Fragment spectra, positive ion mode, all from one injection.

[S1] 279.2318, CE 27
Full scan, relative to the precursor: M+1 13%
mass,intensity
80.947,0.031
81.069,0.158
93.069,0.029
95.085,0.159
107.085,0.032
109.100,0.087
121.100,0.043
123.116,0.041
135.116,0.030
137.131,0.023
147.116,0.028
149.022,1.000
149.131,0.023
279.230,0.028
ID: The ion is C18H31O2+. Much of the strong signal is not assigned to this ion. Observed at 8.0 min.

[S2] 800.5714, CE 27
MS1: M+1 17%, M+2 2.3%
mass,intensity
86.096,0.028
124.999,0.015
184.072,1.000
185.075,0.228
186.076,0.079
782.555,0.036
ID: Likely the lipid PC 36:4;O (C44H80NO9P, [M+H]+). What was isolated is the M+2 isotope of that ion. Confidence 0.83. Observed at 8.0 min.

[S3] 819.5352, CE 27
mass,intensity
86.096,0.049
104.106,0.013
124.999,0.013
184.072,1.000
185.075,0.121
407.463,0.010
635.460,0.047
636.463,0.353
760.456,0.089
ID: Likely the lipid PC 38:8;O (C46H76NO9P, [M+H]+). What was isolated is the M+1 isotope of that ion. Confidence 0.85. The spectrum may be mixed. Observed at 8.0 min.

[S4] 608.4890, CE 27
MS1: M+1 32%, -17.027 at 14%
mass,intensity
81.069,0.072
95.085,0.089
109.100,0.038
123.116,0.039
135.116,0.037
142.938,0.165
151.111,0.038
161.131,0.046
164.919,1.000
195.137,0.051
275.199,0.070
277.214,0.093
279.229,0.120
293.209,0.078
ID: By mass alone: 95.085 C7H11+, 81.069 C6H9+. Observed at 8.0 min.

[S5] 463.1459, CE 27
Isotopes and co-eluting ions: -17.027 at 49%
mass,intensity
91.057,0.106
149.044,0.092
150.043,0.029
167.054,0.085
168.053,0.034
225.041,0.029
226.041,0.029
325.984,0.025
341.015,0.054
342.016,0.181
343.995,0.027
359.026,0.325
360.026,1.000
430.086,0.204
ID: Reads as siloxane background ion. Confidence 0.95. Observed at 8.1 min.

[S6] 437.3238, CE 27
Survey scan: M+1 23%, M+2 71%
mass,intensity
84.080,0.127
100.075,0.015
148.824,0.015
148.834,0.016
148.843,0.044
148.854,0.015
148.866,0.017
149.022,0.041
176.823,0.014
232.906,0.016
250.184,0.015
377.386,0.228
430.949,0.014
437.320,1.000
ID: By mass alone: 100.075 C5H10NO+, 84.080 C5H10N+. Observed at 8.1 min.

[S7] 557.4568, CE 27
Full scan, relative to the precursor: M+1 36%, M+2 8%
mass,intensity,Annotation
89.059,0.040,
95.085,0.035,C7H11+
109.100,0.040,C8H13+
133.085,0.043,
159.116,0.037,C12H15+
175.147,0.039,C13H19+
216.921,0.029,
279.230,0.039,C18H31O2+
387.322,0.037,C26H43O2+ (loss of C10H18O2)
415.354,0.050,C28H47O2+ (loss of C8H14O2)
487.376,0.042,C31H51O4+ (loss of C5H10)
521.432,0.084,C36H57O2+ (loss of 2 H2O)
539.442,0.066,C36H59O3+ (loss of H2O)
557.452,1.000,C36H61O4+ precursor
ID: Best ion formula, uncertain: C36H61O4+. A better scan would help confirm this. Confidence 0.78. Observed at 8.1 min.

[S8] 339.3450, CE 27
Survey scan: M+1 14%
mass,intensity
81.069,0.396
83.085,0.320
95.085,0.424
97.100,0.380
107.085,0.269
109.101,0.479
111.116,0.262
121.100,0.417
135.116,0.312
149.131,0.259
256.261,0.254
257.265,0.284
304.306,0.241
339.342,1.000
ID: A weak lead: FA 22:1 amide, C22H43NO, [M+H]+. What was isolated is the M+1 isotope of that ion. Confidence 0.64. Observed at 8.1 min.

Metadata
Organism or sample type: Helicoverpa armigera
Acquired on: Thermo Fusion Tribrid Orbitrap
Sample: material: whole larvae; time: late response (48 h); method: positive mode; treatment: artificial diet with rCanPI-7 protease inhibitor; medium: artificial diet; chromatography: Reversed phase; ACQUITY UPLC HSS T3 (100 x 2.1mm,1.8um)
Title: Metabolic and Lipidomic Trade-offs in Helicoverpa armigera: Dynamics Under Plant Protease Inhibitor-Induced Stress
